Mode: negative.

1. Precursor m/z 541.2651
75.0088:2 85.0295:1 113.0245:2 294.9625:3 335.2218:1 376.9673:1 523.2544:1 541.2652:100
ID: Neutral losses: H2O to 523.2544. No formula scored well. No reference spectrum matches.

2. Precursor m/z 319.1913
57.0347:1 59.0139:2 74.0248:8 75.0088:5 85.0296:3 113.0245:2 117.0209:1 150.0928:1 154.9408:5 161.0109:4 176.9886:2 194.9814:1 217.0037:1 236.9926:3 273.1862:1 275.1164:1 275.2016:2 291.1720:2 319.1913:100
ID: Best ion formula, uncertain: C19H27O4-.

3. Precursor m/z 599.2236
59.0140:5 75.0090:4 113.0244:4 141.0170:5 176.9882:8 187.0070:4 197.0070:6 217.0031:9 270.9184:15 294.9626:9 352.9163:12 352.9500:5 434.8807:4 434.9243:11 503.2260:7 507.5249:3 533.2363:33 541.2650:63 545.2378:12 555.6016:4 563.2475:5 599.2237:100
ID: No formula scored well. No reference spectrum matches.
